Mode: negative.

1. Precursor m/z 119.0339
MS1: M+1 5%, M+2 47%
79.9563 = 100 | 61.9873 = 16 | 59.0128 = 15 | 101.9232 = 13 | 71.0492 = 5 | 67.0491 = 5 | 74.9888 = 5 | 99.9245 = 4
Mass differences fit C2H4O2 to 59.0128. Formula: undetermined. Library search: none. Retention 1.6 min. Energy setting: 30.

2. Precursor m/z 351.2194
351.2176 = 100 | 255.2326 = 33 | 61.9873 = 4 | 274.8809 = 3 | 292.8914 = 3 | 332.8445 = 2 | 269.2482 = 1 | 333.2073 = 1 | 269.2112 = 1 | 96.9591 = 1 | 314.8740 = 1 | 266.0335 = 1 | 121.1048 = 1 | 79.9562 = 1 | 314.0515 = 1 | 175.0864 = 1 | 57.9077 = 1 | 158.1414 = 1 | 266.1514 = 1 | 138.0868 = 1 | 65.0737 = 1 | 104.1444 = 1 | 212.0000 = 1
Ranked ion formulas (unconfirmed): C20H31O5- (28% of fragment height); C17H35O5S- (41% of fragment height). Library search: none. Retention 1.6 min. Energy setting: 30.

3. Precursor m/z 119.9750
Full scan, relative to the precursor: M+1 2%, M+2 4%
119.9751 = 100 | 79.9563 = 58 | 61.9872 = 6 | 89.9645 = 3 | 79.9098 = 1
C2H2NO3S-; most likely C2H3NO3S as [M-H]-. No structure assigned. (p = 0.84). Retention 1.6 min. Energy setting: 30.
Possible structures for C2H3NO3S [M-H]- (probability): cyanomethanesulfonic acid, N#CCS(=O)(=O)O: 11% | oxirene-2-sulfonamide, NS(=O)(=O)C1=CO1: 4% | not listed: 85%
Peaks: m/z 119.9751 C2H2NO3S- precursor | m/z 89.9645 CNO2S- (loss of CH2O)

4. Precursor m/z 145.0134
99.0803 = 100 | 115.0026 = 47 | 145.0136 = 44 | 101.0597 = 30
Best ion formula, uncertain: C5H5O5-. The spectrum may be mixed. Retention 1.6 min. Energy setting: 30.

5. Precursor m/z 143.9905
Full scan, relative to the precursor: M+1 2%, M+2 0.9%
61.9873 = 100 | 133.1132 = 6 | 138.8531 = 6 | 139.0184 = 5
Likely inorganic or metal-containing ion. (p = 0.65). Retention 1.7 min. Energy setting: 30.

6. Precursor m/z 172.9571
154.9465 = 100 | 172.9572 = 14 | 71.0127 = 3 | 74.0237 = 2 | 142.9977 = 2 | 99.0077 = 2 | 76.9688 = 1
Likely inorganic or metal-containing ion. (p = 0.80). Retention 1.7 min. Energy setting: 30.

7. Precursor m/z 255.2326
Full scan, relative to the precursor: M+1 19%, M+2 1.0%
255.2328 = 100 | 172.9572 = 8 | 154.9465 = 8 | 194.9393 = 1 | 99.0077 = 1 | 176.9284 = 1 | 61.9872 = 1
C16H31O2-; most likely C16H32O2 as [M-H]-. No structure assigned. Retention 1.7 min. Energy setting: 30.

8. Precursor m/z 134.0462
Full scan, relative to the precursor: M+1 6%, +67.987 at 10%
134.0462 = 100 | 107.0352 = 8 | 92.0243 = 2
Likely inorganic or metal-containing ion. A better scan would help confirm this. (p = 0.78). Retention 1.7 min. Energy setting: 30.

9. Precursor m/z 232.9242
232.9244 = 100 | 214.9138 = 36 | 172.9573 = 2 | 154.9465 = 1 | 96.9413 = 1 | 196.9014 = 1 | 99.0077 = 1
Likely inorganic or metal-containing ion. (p = 0.80). Retention 1.7 min. Energy setting: 30.

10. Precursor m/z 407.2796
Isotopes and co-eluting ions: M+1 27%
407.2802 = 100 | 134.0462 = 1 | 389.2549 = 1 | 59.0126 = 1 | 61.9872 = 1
Best ion formula, uncertain: C24H39O5-. Retention 1.7 min. Energy setting: 30.

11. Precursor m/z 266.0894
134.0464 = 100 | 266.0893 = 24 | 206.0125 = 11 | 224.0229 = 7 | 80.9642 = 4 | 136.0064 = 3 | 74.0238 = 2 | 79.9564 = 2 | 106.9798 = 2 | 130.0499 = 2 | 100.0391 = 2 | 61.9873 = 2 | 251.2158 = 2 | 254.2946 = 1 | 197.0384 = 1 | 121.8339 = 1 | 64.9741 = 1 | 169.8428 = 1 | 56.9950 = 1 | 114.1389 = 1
Tentatively Adenosine, Nc1ncnc2c1ncn2C1OC(CO)C(O)C1O (C10H13N5O4, [M-H]-). (p = 0.51) The spectrum may be mixed. Retention 1.7 min. Energy setting: 30.
Possible structures for C10H13N5O4 [M-H]- (probability): Adenosine, Nc1ncnc2c1ncn2C1OC(CO)C(O)C1O: 51% | Nc1nncc2c1ncn2C1OC(CO)C(O)C1O: 5% | not listed: 44%
Peaks: m/z 266.0893 C10H12N5O4- precursor | m/z 134.0464 C5H4N5- (loss of C5H8O4)

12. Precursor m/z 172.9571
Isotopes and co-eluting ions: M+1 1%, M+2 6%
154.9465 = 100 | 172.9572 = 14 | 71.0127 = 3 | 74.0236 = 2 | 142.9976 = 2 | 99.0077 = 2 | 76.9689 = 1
Likely inorganic or metal-containing ion. (p = 0.80). Retention 1.7 min. Energy setting: 30.

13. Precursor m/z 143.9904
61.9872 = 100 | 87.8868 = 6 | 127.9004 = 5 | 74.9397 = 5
Likely inorganic or metal-containing ion. (p = 0.65). Retention 1.7 min. Energy setting: 30.

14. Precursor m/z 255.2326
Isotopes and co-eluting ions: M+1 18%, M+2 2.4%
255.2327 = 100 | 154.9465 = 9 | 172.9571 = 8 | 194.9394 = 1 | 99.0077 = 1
C16H31O2-; most likely C16H32O2 as [M-H]-. No structure assigned. Retention 1.7 min. Energy setting: 30.

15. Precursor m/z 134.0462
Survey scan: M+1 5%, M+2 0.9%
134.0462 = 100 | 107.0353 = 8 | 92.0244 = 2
Likely inorganic or metal-containing ion. A better scan would help confirm this. (p = 0.78). Retention 1.7 min. Energy setting: 30.

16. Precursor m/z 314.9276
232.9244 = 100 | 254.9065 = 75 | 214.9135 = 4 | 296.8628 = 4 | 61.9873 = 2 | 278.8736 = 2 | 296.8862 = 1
Likely inorganic or metal-containing ion. (p = 0.80). Retention 1.7 min. Energy setting: 30.

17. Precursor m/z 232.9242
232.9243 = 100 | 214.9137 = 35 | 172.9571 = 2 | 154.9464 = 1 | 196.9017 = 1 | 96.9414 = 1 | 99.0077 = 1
Likely inorganic or metal-containing ion. (p = 0.80). Retention 1.7 min. Energy setting: 30.

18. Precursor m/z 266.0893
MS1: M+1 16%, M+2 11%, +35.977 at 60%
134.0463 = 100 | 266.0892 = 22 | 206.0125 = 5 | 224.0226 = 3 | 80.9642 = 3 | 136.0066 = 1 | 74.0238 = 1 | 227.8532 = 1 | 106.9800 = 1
Tentatively Adenosine, Nc1ncnc2c1ncn2C1OC(CO)C(O)C1O (C10H13N5O4, [M-H]-). (p = 0.52). Retention 1.7 min. Energy setting: 30.
Possible structures for C10H13N5O4 [M-H]- (probability): Adenosine, Nc1ncnc2c1ncn2C1OC(CO)C(O)C1O: 52% | Nc1nncc2c1ncn2C1OC(CO)C(O)C1O: 5% | not listed: 43%
Peaks: m/z 266.0892 C10H12N5O4- precursor | m/z 134.0463 C5H4N5- (loss of C5H8O4)

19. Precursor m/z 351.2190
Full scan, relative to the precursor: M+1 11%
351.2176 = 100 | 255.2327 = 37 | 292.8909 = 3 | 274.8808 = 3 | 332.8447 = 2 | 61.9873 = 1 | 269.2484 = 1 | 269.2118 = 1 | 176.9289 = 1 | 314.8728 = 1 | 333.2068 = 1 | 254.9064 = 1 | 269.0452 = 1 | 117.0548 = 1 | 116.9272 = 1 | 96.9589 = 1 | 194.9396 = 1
Best ion formula, uncertain: C20H31O5-. A better scan would help confirm this. Retention 1.8 min. Energy setting: 30.

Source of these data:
Organism or sample type: Mus musculus
MS platform: Thermo Q Exactive HF-X Orbitrap
Material: Liver
Method: HILIC negative mode
Extract: acetonitrile/methanol/water 4/4/2
Treatment: fasting 18 h
Genotype: hepatic Pptc7 knockout
Sample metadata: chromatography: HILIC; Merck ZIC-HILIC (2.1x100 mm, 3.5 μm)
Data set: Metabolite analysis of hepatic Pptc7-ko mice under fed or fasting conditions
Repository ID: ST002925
